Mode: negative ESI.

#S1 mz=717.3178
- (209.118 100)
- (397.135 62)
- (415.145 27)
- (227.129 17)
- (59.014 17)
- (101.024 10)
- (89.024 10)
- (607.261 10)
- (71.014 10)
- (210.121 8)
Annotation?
Fragments with one fitting formula: 101.024 C4H5O3-, 89.024 C3H5O3-, 71.014 C3H3O2-, 59.014 C2H3O2-. No confident formula. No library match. Energy setting: 27.5.

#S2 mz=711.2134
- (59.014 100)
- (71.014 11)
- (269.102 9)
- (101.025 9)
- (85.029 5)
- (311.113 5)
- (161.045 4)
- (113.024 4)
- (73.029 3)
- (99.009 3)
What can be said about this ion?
Likely formula C31H38O16 ([M+HCOO]-, ion C32H39O18-). (p = 0.74). Energy setting: 27.5.
Peak formulas, by exact mass: 59.014 = C2H3O2-; 71.014 = C3H3O2-; 85.029 = C4H5O2-; 101.025 = C4H5O3-

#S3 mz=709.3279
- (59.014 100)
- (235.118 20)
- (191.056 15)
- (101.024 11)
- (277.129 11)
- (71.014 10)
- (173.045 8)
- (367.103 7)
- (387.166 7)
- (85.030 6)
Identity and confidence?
Tentative composition C32H53O17-. (p = 0.67). Energy setting: 27.5.
Peak formulas, by exact mass: 59.014 = C2H3O2-; 71.014 = C3H3O2-; 85.030 = C4H5O2-; 101.024 = C4H5O3-; 173.045 = C7H9O5-; 191.056 = C7H11O6-; 235.118 = C10H19O6-; 277.129 = C12H21O7-; 387.166 = C18H27O9-

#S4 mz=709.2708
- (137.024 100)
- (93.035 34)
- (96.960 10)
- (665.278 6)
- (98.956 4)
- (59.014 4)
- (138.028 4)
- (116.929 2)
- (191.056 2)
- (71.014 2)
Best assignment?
Tentative composition C34H45O16-. (p = 0.81). Energy setting: 27.5.
Peak formulas, by exact mass: 59.014 = C2H3O2-; 93.035 = C6H5O-; 137.024 = C7H5O3-

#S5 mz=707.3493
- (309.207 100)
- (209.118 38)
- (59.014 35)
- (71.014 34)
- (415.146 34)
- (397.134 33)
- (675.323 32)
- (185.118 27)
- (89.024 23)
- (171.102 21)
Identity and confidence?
Tentative composition C33H55O16-. (p = 0.68). Energy setting: 27.5.
Peak formulas, by exact mass: 59.014 = C2H3O2-; 71.014 = C3H3O2-; 89.024 = C3H5O3-; 171.102 = C9H15O3-; 185.118 = C10H17O3-; 209.118 = C12H17O3-; 309.207 = C18H29O4-; 415.146 = C15H27O13-; 675.323 = C32H51O15- loss of CH4O

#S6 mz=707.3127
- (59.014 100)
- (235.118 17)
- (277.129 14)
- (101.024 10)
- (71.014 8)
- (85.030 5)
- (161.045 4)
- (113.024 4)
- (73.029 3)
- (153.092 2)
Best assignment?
Tentative composition C32H51O17-. (p = 0.83). Energy setting: 27.5.
Peak formulas, by exact mass: 59.014 = C2H3O2-; 71.014 = C3H3O2-; 85.030 = C4H5O2-; 101.024 = C4H5O3-; 113.024 = C5H5O3-; 161.045 = C6H9O5-; 235.118 = C10H19O6-

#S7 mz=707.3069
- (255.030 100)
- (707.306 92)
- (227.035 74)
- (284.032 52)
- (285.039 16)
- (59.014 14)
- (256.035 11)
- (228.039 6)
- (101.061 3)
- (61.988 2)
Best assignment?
Tentative composition C39H47O12-. Energy setting: 27.5.

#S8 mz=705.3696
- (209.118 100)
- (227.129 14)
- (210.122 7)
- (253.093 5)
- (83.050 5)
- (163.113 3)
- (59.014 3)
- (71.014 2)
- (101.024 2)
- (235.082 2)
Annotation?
Tentative composition C34H57O15-. (p = 0.51). Energy setting: 27.5.
Peak formulas, by exact mass: 83.050 = C5H7O-; 209.118 = C12H17O3-; 227.129 = C12H19O4-; 253.093 = C9H17O8-

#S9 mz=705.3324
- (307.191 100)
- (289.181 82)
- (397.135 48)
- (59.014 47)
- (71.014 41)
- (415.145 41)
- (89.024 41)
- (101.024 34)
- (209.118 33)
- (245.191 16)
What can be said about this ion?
Fragments with one fitting formula: 101.024 C4H5O3-, 89.024 C3H5O3-, 71.014 C3H3O2-, 59.014 C2H3O2-. Commonly read as 89.024 (lactate), though other structures fit. No confident formula. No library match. Energy setting: 27.5.

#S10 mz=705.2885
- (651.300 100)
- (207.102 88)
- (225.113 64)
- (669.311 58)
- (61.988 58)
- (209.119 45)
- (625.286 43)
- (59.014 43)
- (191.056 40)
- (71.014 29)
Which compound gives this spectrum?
Fragments with one fitting formula: 71.014 C3H3O2-, 59.014 C2H3O2-. No confident formula. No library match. Energy setting: 27.5.

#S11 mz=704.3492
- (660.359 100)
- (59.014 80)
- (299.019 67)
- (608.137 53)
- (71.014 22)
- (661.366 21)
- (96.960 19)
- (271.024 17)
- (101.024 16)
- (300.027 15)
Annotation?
Fragments with one fitting formula: 101.024 C4H5O3-, 71.014 C3H3O2-, 59.014 C2H3O2-. No confident formula. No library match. Energy setting: 27.5.

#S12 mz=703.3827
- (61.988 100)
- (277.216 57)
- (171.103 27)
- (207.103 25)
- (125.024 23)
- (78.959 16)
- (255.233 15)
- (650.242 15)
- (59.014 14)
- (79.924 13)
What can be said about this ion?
Fragments with one fitting formula: 125.024 C6H5O3-, 59.014 C2H3O2-. No confident formula. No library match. Energy setting: 27.5.

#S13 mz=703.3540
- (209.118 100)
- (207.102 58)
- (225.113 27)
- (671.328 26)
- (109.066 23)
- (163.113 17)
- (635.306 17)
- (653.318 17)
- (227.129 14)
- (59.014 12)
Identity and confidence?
Tentative composition C34H55O15-. (p = 0.63). Energy setting: 27.5.
Peak formulas, by exact mass: 59.014 = C2H3O2-; 109.066 = C7H9O-; 163.113 = C11H15O-; 207.102 = C12H15O3-; 209.118 = C12H17O3-; 225.113 = C12H17O4-; 227.129 = C12H19O4-; 653.318 = C33H49O13- loss of CH6O2

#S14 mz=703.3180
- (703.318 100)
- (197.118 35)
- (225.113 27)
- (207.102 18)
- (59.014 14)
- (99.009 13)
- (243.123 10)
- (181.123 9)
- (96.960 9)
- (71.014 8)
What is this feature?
Likely formula C33H52O16 ([M-H]-, ion C33H51O16-). (p = 0.75). Energy setting: 27.5.
Peak formulas, by exact mass: 59.014 = C2H3O2-; 71.014 = C3H3O2-; 99.009 = C4H3O3-; 181.123 = C11H17O2-; 197.118 = C11H17O3-; 207.102 = C12H15O3-; 225.113 = C12H17O4-; 703.318 = C33H51O16- (precursor)

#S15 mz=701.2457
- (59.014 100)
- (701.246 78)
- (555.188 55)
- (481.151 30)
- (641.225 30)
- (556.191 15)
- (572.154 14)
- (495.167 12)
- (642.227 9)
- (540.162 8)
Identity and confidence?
Neutral losses: C2H4O2 to 641.225, C6H10O4 to 555.188. Fragments with one fitting formula: 59.014 C2H3O2-. Candidate ion formulas, none certain: C33H38FN4O12- 0.50; C35H40F2N2O9P- 0.50. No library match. Energy setting: 27.5.

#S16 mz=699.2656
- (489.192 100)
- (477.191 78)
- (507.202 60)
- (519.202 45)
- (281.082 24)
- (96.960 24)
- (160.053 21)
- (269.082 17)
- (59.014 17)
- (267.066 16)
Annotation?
Likely formula C36H44O14 ([M-H]-, ion C36H43O14-). Energy setting: 27.5.

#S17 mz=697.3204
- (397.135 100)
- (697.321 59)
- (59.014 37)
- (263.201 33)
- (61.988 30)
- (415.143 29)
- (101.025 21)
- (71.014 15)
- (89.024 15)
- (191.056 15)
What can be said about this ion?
Fragments with one fitting formula: 101.025 C4H5O3-, 89.024 C3H5O3-, 71.014 C3H3O2-, 59.014 C2H3O2-. Commonly read as 89.024 (lactate), though other structures fit. No confident formula. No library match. Energy setting: 27.5.

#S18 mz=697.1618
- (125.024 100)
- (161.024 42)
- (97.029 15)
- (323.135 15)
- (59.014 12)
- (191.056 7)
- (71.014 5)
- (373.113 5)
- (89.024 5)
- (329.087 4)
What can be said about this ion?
Tentative composition C30H33O19-. (p = 0.82). Energy setting: 27.5.
Peak formulas, by exact mass: 59.014 = C2H3O2-; 71.014 = C3H3O2-; 89.024 = C3H5O3-; 97.029 = C5H5O2-; 125.024 = C6H5O3-; 161.024 = C9H5O3-; 191.056 = C7H11O6-; 323.135 = C13H23O9-

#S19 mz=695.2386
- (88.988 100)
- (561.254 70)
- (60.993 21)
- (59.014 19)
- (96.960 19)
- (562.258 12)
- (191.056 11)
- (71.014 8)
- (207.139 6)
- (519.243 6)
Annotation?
Fragments with one fitting formula: 71.014 C3H3O2-, 59.014 C2H3O2-. Candidate ion formulas, none certain: C33H43O14S- 0.31. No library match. Energy setting: 27.5.

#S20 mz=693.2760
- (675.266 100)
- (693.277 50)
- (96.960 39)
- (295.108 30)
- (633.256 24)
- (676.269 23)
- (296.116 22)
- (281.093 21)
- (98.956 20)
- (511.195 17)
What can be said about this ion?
Composition C35H41N4O11-; not identified further. Energy setting: 27.5.

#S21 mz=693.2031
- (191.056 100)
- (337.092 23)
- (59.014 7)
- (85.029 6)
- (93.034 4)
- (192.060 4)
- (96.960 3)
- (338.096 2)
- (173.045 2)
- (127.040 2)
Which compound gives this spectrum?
Tentative composition C32H37O17-. (p = 0.65). Energy setting: 27.5.
Peak formulas, by exact mass: 59.014 = C2H3O2-; 85.029 = C4H5O2-; 93.034 = C6H5O-; 191.056 = C7H11O6-

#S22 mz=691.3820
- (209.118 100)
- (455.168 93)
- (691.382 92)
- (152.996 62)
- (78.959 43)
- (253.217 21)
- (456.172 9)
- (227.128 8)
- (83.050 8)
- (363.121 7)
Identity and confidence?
Tentative composition C34H60O12P-. Energy setting: 27.5.
Peak formulas, by exact mass: 78.959 = O3P-; 83.050 = C5H7O-; 152.996 = C3H6O5P-; 209.118 = C12H17O3-; 363.121 = C15H24O8P-; 691.382 = C34H60O12P- (precursor)

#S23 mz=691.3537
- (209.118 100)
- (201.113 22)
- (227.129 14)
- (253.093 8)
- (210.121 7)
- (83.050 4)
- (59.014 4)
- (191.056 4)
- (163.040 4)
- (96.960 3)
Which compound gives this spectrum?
Tentative composition C33H55O15-. (p = 0.51). Energy setting: 27.5.
Peak formulas, by exact mass: 59.014 = C2H3O2-; 83.050 = C5H7O-; 201.113 = C10H17O4-; 209.118 = C12H17O3-; 227.129 = C12H19O4-; 253.093 = C9H17O8-

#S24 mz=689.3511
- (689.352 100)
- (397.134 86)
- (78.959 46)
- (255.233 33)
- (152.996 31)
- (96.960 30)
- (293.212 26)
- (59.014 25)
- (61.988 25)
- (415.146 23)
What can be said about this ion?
Fragments with one fitting formula: 59.014 C2H3O2-. No confident formula. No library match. Energy setting: 27.5.

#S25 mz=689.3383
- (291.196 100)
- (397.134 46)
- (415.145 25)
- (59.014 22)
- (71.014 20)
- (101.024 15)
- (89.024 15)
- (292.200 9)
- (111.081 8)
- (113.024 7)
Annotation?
Composition C33H53O15-; not identified further. Energy setting: 27.5.

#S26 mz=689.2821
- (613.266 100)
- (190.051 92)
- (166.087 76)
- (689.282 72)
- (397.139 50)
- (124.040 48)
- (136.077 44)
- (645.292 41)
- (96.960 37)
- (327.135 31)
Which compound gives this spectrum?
Neutral losses: CO2 to 645.292. Fragments with one fitting formula: 136.077 C8H10NO-, 124.040 C6H6NO2-. No confident formula. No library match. Energy setting: 27.5.

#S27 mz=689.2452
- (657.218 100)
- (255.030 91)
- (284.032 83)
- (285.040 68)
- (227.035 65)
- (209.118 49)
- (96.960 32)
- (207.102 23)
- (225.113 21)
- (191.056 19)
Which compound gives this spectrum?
Likely formula C34H42O15 ([M-H]-, ion C34H41O15-). (p = 0.82). Energy setting: 27.5.
Peak formulas, by exact mass: 191.056 = C7H11O6-; 207.102 = C12H15O3-; 209.118 = C12H17O3-; 225.113 = C12H17O4-; 227.035 = C13H7O4-; 284.032 = C15H8O6-•; 657.218 = C33H37O14- loss of CH4O

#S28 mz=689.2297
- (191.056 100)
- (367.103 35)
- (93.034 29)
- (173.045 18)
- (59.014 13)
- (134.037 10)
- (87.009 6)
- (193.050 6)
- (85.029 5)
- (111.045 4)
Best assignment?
Fragments with one fitting formula: 93.034 C6H5O-, 87.009 C3H3O3-, 85.029 C4H5O2-, 59.014 C2H3O2-. Commonly read as 93.034 (phenolate), though other structures fit. No confident formula. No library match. Energy setting: 27.5.

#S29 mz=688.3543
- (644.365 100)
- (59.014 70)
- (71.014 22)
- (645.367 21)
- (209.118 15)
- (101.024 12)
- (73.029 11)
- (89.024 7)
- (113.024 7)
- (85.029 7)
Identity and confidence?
Neutral losses: CO2 to 644.365. Fragments with one fitting formula: 113.024 C5H5O3-, 101.024 C4H5O3-, 89.024 C3H5O3-, 85.029 C4H5O2-, 73.029 C3H5O2-, 71.014 C3H3O2-, 59.014 C2H3O2-. No confident formula. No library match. Energy setting: 27.5.

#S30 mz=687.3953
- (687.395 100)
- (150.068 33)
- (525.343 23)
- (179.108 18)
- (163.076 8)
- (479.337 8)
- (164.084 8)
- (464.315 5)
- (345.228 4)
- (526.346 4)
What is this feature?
Neutral losses: C6H10O5 to 525.343. No confident formula. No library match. Energy setting: 27.5.

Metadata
Organism listed for the study: Calystegia hederacea
MS platform: Q Exactive
Data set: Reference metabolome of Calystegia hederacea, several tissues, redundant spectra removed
